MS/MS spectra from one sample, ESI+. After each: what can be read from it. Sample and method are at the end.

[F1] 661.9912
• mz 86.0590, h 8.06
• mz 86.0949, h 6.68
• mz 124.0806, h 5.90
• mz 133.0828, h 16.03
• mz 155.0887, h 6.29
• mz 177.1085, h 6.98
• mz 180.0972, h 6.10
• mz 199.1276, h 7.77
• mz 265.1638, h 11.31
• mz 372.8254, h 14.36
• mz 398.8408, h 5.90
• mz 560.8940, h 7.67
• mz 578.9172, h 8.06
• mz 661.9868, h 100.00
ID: Fragments with one fitting formula: 86.0949 C5H12N+, 86.0590 C4H8NO+. Commonly read as 86.0949 (leucine or isoleucine immonium), though other structures fit. No confident formula. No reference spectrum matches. RT 4.6 min.

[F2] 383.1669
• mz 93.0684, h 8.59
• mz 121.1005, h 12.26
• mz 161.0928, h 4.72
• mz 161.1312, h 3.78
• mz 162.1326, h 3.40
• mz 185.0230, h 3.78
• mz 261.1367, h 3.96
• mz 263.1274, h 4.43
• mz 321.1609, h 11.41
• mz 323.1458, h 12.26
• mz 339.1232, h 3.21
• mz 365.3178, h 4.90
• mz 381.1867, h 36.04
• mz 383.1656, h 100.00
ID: Ion formula probably C17H28NaO8+. A better scan would help confirm this. RT 4.7 min.

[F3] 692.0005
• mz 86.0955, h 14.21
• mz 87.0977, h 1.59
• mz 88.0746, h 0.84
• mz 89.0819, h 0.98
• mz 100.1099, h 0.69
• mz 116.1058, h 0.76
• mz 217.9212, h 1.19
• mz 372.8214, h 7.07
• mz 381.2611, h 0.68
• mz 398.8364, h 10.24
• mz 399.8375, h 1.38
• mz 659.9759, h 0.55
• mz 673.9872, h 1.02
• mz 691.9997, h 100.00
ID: Fragments with one fitting formula: 88.0746 C4H10NO+, 86.0955 C5H12N+. Commonly read as 86.0955 (leucine or isoleucine immonium), though other structures fit. No confident formula. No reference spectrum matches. RT 4.8 min.

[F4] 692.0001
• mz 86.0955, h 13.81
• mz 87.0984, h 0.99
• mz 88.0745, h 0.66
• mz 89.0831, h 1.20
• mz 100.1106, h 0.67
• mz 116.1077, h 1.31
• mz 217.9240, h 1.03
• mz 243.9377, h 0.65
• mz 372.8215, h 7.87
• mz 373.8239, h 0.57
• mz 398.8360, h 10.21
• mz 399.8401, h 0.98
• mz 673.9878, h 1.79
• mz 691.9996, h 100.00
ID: Neutral losses: H2O to 673.9878. Fragments with one fitting formula: 86.0955 C5H12N+. Commonly read as 86.0955 (leucine or isoleucine immonium), though other structures fit. No confident formula. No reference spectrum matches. RT 4.8 min.

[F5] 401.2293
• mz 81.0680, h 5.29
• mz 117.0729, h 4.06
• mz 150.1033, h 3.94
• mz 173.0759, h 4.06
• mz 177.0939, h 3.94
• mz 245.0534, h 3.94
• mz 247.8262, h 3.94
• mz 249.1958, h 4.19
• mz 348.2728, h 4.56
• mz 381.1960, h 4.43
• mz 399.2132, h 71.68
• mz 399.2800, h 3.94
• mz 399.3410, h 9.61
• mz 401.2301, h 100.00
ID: Ion formula probably C22H34NaO5+. RT 4.6 min.

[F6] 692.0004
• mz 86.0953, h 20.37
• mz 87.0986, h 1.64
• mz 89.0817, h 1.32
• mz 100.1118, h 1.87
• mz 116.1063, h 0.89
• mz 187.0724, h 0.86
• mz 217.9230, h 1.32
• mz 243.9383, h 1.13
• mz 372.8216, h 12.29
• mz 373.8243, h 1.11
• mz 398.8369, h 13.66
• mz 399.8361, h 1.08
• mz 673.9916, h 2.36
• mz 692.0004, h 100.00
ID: Fragments with one fitting formula: 100.1118 C6H14N+, 86.0953 C5H12N+. Commonly read as 86.0953 (leucine or isoleucine immonium), though other structures fit. No confident formula. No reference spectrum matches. RT 4.8 min.

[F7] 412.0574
• mz 137.0969, h 3.88
• mz 177.0943, h 4.28
• mz 264.1950, h 4.49
• mz 267.0688, h 6.53
• mz 311.0564, h 7.35
• mz 312.0634, h 5.61
• mz 313.0751, h 4.18
• mz 333.0814, h 17.44, ion C17H12F3N2O2+ loss of HNO2S
• mz 355.2560, h 5.92
• mz 356.2606, h 7.04
• mz 375.2119, h 4.39
• mz 392.0501, h 22.14, ion C17H12F2N3O4S+ loss of HF
• mz 393.0585, h 5.51, ion C17H13F2N3O4S+•
• mz 412.0569, h 100.00, ion C17H13F3N3O4S+ (precursor)
ID: C17H13F3N3O4S+; most likely C17H12F3N3O4S as [M+H]+. No structure assigned. Confidence 0.89. RT 4.7 min.
Candidates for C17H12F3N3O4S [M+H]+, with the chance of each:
  Carboxylic acid celecoxib, NS(=O)(=O)c1ccc(-n2nc(C(F)(F)F)cc2-c2ccc(C(=O)O)cc2)cc1: 47%
  NS(=O)(=O)c1ccc(-n2nc(C(F)(F)F)cc2-c2cccc(C(=O)O)c2)cc1 (in silico): 4%
  other: 49%

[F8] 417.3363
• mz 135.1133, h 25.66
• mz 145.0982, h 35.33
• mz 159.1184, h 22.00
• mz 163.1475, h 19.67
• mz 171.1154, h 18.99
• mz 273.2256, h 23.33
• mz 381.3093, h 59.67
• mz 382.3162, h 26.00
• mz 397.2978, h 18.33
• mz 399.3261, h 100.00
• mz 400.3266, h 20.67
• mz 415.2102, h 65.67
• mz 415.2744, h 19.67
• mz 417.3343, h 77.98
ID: Ion formula C27H45O3+; adduct and structure open. A better scan would help confirm this. Much of the strong signal is not assigned to this ion. RT 4.9 min.

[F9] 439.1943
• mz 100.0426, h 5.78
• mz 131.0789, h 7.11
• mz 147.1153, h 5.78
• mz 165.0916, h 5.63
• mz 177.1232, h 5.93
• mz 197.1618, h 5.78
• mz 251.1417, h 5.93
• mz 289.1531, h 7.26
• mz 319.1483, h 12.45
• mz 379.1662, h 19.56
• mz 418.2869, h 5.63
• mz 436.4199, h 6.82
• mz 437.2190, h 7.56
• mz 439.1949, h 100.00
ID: Fragments with one fitting formula: 147.1153 C11H15+. No confident formula. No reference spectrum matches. RT 4.6 min.

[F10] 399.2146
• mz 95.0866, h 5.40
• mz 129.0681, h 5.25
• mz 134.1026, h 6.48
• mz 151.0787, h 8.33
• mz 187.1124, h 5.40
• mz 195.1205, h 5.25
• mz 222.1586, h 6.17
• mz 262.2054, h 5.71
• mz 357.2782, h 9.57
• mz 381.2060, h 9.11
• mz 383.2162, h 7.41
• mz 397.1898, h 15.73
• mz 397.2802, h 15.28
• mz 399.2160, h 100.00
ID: No confident formula. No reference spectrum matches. RT 4.7 min.

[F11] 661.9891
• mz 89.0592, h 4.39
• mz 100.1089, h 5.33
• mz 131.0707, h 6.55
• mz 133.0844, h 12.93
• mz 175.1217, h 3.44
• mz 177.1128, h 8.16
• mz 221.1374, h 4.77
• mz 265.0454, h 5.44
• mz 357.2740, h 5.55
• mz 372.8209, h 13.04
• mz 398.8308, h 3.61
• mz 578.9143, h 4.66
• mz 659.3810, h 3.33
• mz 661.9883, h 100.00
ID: Fragments with one fitting formula: 89.0592 C4H9O2+. Commonly read as 89.0592 (polyethylene glycol unit), though other structures fit. No confident formula. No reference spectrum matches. RT 4.6 min.

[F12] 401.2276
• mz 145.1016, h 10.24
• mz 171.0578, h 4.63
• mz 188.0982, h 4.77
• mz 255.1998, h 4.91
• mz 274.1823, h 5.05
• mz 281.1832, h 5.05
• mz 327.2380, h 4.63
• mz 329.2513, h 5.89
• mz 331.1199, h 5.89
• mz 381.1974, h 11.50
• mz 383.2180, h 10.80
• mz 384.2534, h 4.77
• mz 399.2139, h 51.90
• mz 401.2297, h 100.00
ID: Ion formula probably C22H34NaO5+. A better scan would help confirm this. RT 4.7 min.

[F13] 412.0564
• mz 143.0625, h 3.65
• mz 149.1291, h 5.97
• mz 263.0777, h 3.40
• mz 267.0690, h 3.32
• mz 292.1849, h 3.07
• mz 311.0638, h 5.64
• mz 312.0723, h 3.40, ion C17H9F3N3+ loss of H4O4S
• mz 313.0741, h 7.21, ion C17H11F2N2O2+ loss of H2FNO2S
• mz 331.0736, h 5.39
• mz 332.0750, h 4.06, ion C17H11F3N2O2+•
• mz 333.0848, h 9.04
• mz 392.0495, h 12.52, ion C17H12F2N3O4S+ loss of HF
• mz 393.0551, h 7.30, ion C17H13F2N3O4S+•
• mz 412.0570, h 100.00, ion C17H13F3N3O4S+ (precursor)
ID: [M+H]+ of C17H12F3N3O4S; best candidate, uncertain: Carboxylic acid celecoxib, NS(=O)(=O)c1ccc(-n2nc(C(F)(F)F)cc2-c2ccc(C(=O)O)cc2)cc1. Confidence 0.68. RT 4.7 min.
Candidates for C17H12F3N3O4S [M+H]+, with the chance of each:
  Carboxylic acid celecoxib, NS(=O)(=O)c1ccc(-n2nc(C(F)(F)F)cc2-c2ccc(C(=O)O)cc2)cc1: 68%
  other: 32%

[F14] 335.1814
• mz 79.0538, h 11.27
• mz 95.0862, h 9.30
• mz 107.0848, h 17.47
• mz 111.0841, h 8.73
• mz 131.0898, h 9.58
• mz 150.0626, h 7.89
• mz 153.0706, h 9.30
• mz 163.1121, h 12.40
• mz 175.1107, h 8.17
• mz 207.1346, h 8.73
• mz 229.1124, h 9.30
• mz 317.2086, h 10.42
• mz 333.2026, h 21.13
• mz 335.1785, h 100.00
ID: Ion formula probably C17H28NaO5+. The call may need more than this one scan. RT 4.8 min.

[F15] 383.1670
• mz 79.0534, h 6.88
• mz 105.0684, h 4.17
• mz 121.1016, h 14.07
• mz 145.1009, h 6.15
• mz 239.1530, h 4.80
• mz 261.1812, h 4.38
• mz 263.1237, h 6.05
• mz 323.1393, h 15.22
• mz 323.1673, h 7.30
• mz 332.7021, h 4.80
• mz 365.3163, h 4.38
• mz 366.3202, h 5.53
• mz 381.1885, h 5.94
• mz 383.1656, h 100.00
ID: Ion formula probably C17H28NaO8+. A better scan would help confirm this. RT 4.7 min.

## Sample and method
Species: Homo sapiens
MS platform: maXis
Preparation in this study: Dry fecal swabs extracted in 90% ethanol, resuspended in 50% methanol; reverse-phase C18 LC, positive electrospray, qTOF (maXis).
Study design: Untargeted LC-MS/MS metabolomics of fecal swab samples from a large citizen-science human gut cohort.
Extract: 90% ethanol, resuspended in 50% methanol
Material: feces
Clinical group: unhealthy (not otherwise specified)
Dataset: AmericanGut3K dataset
Keywords: Fecal
